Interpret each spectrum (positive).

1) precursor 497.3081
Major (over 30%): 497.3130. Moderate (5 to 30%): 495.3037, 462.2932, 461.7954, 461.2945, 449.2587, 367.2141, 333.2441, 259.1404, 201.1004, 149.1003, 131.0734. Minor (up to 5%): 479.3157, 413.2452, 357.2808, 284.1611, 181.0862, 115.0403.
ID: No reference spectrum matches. No formula scored well. Eluted at 6.4 min.

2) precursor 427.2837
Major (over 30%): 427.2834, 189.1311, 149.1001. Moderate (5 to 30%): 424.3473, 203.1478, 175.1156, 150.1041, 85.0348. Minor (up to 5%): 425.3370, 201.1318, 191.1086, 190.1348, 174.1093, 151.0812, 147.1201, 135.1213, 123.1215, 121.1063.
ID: Ion formula probably C25H40NaO4+. Another ion of the same compound would help confirm this. Some main peaks are unassigned, so the spectrum may be mixed. Eluted at 6.7 min.

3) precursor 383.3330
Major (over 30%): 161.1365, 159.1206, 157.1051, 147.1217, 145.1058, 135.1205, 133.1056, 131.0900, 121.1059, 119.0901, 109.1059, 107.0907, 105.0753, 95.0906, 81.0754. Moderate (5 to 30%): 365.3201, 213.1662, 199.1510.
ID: Composition C27H43O+; not identified further. Some main peaks are unassigned, so the spectrum may be mixed. Eluted at 6.7 min.

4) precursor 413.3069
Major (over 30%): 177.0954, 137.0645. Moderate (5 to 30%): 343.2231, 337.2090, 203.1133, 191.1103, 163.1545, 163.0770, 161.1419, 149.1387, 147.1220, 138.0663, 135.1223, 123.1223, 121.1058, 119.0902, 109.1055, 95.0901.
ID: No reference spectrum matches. No formula scored well. By mass alone: 161.1419 C6H17N4O+. Eluted at 7.0 min.

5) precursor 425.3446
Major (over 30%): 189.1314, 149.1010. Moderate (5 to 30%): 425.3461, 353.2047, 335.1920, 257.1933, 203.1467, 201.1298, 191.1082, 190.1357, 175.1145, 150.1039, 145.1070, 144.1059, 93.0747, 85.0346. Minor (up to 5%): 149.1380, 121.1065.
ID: Ion formula probably C29H45O2+. Some main peaks are unassigned, so the spectrum may be mixed. Eluted at 6.7 min.

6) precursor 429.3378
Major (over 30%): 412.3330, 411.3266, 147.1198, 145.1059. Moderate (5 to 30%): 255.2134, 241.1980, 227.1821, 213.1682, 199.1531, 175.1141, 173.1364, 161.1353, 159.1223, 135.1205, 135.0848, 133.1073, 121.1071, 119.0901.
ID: Composition C28H45O3+; not identified further. This scan alone may not settle the call. Some main peaks are unassigned, so the spectrum may be mixed. Eluted at 6.4 min.

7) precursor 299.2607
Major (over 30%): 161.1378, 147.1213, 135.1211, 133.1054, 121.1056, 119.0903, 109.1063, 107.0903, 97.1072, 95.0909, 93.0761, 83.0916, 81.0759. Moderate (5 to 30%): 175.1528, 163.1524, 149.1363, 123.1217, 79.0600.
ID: Composition C18H35O3+; not identified further. Another ion of the same compound would help confirm this. Some main peaks are unassigned, so the spectrum may be mixed. Eluted at 6.8 min.

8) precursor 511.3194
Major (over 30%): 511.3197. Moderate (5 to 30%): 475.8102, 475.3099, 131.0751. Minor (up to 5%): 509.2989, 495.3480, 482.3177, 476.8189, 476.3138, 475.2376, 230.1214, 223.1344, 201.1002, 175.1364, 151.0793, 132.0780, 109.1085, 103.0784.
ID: Ion formula probably C26H49NaO6P+. Another ion of the same compound would help confirm this. Eluted at 6.8 min.

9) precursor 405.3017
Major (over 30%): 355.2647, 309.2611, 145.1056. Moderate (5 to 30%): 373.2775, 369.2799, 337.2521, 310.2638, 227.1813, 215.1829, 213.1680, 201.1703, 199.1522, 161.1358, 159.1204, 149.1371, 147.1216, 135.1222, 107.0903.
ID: Composition C25H41O4+; not identified further. This scan alone may not settle the call. Some main peaks are unassigned, so the spectrum may be mixed. Eluted at 6.8 min.

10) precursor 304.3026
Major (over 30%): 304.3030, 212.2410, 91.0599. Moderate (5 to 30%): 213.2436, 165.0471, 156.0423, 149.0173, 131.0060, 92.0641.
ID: Ion formula probably C21H38N+. This scan alone may not settle the call. Some main peaks are unassigned, so the spectrum may be mixed. Eluted at 6.5 min.

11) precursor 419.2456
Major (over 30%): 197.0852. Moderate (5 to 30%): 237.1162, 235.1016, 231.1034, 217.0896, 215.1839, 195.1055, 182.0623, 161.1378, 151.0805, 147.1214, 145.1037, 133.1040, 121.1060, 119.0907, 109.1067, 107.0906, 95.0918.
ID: Ion formula probably C24H35O6+. This scan alone may not settle the call. Some main peaks are unassigned, so the spectrum may be mixed. Eluted at 7.0 min.

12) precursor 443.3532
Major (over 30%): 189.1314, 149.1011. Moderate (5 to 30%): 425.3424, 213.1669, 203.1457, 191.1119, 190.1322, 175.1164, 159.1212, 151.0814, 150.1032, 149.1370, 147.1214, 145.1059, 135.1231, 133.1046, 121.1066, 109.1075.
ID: Composition C29H47O3+; not identified further. This scan alone may not settle the call. Some main peaks are unassigned, so the spectrum may be mixed. Eluted at 6.7 min.

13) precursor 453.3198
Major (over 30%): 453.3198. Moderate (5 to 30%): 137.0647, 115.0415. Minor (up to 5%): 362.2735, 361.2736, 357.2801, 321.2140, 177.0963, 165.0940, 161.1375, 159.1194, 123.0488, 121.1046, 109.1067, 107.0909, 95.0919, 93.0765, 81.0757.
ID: Composition C24H46NaO6+; not identified further. This scan alone may not settle the call. Eluted at 6.9 min.

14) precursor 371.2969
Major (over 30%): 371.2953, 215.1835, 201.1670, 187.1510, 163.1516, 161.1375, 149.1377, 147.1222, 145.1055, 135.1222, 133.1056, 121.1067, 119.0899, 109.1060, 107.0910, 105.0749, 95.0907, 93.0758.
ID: Ion formula probably C25H39O2+. This scan alone may not settle the call. Some main peaks are unassigned, so the spectrum may be mixed. Eluted at 7.0 min.

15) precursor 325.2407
Major (over 30%): 307.2289 [C19H31O3+ loss of H2O], 279.2355 [C18H31O2+ loss of CH2O2], 153.0963. Moderate (5 to 30%): 308.2339, 280.2374, 251.2370 [C17H31O+ loss of C2H2O3], 223.1740, 209.1567 [C13H21O2+], 195.1420, 167.1476, 155.1106, 139.1158, 135.1209, 121.1059, 109.1091, 107.0914, 95.0892, 93.0754.
ID: Ion formula probably C19H33O4+. Eluted at 6.3 min.

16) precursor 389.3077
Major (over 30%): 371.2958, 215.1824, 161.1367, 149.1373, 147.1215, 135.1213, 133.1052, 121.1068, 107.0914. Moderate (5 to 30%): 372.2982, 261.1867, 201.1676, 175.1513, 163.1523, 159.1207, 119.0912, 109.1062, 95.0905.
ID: Composition C25H41O3+; not identified further. This scan alone may not settle the call. Some main peaks are unassigned, so the spectrum may be mixed. Eluted at 7.1 min.

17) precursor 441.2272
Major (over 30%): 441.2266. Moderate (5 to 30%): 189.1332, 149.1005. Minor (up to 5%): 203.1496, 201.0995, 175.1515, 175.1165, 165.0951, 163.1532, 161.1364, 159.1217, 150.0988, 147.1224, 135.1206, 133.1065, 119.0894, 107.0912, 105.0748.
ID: Composition C24H34NaO6+; not identified further. This scan alone may not settle the call. Eluted at 7.0 min.

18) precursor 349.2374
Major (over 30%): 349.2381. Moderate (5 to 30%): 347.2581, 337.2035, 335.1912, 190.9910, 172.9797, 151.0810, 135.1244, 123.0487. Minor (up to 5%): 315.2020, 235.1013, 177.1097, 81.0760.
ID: Ion formula probably C21H33O4+. This scan alone may not settle the call. Eluted at 6.9 min.

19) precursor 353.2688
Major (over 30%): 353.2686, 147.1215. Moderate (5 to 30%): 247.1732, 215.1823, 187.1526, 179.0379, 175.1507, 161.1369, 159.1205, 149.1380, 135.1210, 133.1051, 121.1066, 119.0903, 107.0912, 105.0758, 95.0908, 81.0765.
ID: Ion formula probably C21H37O4+. Some main peaks are unassigned, so the spectrum may be mixed. Eluted at 6.4 min.

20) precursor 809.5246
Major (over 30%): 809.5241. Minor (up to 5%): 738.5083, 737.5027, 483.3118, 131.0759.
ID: Ion formula probably C39H78NaO15+. Another ion of the same compound would help confirm this. Eluted at 6.6 min.

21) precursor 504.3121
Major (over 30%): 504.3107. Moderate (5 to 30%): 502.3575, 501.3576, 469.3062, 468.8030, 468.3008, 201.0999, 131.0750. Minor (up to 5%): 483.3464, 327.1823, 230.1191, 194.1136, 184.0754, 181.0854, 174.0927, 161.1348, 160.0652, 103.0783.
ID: Ion formula probably C25H47NO7P+. May be an in-source fragment. Eluted at 6.6 min.

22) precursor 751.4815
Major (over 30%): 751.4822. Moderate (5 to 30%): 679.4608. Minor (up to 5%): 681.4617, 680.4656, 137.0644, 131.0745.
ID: Ion formula probably C36H72NaO14+. Another ion of the same compound would help confirm this. Eluted at 6.3 min.

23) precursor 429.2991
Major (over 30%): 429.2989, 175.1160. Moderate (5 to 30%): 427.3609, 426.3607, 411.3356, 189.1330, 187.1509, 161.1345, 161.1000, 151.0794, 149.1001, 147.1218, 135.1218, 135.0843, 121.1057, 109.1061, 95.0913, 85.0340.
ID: Ion formula probably C25H42NaO4+. This scan alone may not settle the call. Some main peaks are unassigned, so the spectrum may be mixed. Eluted at 7.1 min.

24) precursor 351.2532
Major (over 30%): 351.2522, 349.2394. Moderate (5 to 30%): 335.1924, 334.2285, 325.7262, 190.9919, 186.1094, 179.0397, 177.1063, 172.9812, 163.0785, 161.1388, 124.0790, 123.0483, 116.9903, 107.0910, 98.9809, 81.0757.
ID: Ion formula probably C19H36NaO4+. Another ion of the same compound would help confirm this. Some main peaks are unassigned, so the spectrum may be mixed. Eluted at 6.9 min.

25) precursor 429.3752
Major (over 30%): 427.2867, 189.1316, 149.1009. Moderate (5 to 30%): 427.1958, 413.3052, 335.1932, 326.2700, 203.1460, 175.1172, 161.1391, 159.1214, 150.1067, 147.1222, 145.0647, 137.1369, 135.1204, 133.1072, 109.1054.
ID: Ion formula probably C29H49O2+. Some main peaks are unassigned, so the spectrum may be mixed. Eluted at 6.7 min.

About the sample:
Organism or sample type: Mus musculus
MS platform: impact
Method: LC-MS C18 positive ESI, maXis Impact
Treatment: Trypanosoma cruzi infection (CL+Luc)
Health: Chagas disease (infected)
Extract: 50% methanol
Latitude and longitude as deposited: 32.84 N, 117.26 W
Infection phase: post
Time: day 35 post-infection
Material: feces
Accession: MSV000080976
